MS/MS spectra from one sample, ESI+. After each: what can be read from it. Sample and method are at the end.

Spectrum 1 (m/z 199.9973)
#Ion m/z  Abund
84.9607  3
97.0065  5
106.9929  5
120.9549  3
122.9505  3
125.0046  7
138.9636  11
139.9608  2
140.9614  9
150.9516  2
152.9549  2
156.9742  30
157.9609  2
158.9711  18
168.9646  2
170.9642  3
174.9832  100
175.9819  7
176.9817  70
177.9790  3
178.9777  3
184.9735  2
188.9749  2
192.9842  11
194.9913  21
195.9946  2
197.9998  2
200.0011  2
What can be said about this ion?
Reads as inorganic or metal-containing ion. RT = 2.4 min

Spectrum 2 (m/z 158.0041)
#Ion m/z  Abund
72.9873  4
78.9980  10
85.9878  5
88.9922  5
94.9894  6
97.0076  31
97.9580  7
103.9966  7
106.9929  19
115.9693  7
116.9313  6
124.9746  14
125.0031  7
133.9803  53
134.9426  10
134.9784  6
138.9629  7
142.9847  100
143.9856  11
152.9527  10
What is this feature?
Reads as inorganic or metal-containing ion. RT = 2.5 min

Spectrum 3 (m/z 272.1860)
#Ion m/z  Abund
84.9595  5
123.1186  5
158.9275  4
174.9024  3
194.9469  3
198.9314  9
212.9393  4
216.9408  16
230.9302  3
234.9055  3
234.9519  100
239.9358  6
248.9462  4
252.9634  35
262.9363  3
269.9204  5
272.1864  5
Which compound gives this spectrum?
Reads as inorganic or metal-containing ion. RT = 2.5 min

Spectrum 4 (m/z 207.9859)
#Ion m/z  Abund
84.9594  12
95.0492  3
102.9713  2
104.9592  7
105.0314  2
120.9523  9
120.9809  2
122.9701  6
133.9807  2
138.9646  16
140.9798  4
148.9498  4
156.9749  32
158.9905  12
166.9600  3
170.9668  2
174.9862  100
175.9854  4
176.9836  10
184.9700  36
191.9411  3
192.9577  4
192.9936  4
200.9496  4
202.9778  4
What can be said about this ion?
Reads as inorganic or metal-containing ion. RT = 2.6 min

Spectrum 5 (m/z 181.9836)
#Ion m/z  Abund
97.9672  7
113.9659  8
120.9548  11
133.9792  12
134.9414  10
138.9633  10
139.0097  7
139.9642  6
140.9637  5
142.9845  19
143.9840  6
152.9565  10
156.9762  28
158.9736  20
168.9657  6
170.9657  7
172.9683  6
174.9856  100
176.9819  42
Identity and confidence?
Reads as inorganic or metal-containing ion. RT = 2.6 min

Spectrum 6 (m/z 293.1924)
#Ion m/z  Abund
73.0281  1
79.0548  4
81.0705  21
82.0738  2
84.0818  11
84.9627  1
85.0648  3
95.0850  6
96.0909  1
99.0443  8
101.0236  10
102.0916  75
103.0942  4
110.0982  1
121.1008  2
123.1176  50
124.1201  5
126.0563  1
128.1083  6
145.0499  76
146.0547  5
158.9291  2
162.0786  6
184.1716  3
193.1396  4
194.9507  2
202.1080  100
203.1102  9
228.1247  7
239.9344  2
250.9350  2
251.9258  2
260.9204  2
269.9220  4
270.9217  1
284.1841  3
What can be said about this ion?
No formula scored well. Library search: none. RT = 2.6 min

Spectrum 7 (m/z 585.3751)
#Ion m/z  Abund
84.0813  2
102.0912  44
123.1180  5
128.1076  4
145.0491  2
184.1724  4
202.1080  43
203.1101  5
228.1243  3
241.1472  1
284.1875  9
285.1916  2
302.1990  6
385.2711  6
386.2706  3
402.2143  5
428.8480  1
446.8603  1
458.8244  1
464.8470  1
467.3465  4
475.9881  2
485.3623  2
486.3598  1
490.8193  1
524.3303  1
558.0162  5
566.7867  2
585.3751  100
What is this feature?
Fragment formulas: 402.2143 C19H32NO8+, 385.2711 C20H37N2O5+, 284.1875 C15H26NO4+, 202.1080 C9H16NO4+, 123.1180 C9H15+, 102.0912 C5H12NO+. Likely formula C30H52N2O9 ([M+H]+, ion C30H53N2O9+). RT = 2.6 min

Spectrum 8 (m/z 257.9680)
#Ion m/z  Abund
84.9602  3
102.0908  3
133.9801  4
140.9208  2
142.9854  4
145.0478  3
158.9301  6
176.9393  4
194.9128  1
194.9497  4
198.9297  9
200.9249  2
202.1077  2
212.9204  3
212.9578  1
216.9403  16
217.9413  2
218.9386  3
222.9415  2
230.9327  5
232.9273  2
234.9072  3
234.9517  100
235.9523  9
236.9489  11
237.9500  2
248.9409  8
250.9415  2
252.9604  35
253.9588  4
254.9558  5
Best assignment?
Reads as inorganic or metal-containing ion. RT = 2.7 min

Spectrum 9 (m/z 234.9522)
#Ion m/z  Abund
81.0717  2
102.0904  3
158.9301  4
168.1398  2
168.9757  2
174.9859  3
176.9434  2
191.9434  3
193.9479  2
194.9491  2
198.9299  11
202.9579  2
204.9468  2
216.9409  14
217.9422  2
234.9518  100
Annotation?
Reads as inorganic or metal-containing ion. RT = 2.7 min

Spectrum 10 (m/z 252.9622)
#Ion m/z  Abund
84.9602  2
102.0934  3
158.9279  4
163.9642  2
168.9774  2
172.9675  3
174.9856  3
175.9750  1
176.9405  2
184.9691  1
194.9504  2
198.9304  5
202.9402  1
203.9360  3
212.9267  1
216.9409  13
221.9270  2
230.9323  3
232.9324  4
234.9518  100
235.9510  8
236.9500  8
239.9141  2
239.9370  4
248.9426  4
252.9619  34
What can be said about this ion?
Reads as inorganic or metal-containing ion. RT = 2.7 min

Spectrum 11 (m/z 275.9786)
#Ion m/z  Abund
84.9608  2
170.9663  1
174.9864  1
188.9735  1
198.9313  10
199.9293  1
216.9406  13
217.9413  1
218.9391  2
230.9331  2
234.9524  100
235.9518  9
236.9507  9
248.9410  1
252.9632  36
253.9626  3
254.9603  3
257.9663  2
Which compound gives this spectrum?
Reads as inorganic or metal-containing ion. RT = 2.8 min

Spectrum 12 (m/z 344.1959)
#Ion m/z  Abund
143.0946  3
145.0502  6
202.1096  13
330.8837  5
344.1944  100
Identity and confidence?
Best ion formula, uncertain: C17H27N3NaO3+. Another ion of the same compound would help confirm this. RT = 2.8 min

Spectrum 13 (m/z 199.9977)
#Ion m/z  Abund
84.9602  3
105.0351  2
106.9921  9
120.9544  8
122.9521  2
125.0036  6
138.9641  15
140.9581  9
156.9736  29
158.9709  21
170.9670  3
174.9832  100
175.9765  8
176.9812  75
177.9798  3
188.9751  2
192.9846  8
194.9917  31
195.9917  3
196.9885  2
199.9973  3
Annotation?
Reads as inorganic or metal-containing ion. RT = 2.9 min

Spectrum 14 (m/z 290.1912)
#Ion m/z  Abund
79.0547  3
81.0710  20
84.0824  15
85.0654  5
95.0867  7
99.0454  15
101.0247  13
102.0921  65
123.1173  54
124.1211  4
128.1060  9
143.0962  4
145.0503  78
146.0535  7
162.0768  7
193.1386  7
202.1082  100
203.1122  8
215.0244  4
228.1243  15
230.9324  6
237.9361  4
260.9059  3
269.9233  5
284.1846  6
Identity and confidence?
No formula scored well. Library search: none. RT = 2.9 min

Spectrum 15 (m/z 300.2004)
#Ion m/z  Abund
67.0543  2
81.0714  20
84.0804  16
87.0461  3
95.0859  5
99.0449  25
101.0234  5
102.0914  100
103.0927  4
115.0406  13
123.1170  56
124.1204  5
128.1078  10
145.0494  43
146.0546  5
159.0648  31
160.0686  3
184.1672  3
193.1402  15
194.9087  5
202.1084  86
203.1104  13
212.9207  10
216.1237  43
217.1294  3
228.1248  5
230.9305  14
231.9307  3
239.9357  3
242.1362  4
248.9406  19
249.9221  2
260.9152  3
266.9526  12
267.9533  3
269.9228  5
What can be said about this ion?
Reads as magnesium adduct ion (MgC12H31NO4Na+). RT = 3.0 min

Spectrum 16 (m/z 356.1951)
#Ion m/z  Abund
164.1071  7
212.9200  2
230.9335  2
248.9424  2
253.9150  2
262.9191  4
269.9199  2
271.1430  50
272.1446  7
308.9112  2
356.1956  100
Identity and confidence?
Likely formula C18H27N3O3 ([M+Na]+, ion C18H27N3NaO3+). Another ion of the same compound would help confirm this. RT = 3.0 min

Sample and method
Source: Mus musculus
Mass spectrometer: impact
Study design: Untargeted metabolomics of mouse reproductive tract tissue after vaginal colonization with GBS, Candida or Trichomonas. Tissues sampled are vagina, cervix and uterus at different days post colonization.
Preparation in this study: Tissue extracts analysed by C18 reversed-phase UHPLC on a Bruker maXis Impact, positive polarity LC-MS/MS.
This injection: material: cervix; method: C18 RP-UHPLC positive maXis Impact; treatment: GBS colonization
Keywords: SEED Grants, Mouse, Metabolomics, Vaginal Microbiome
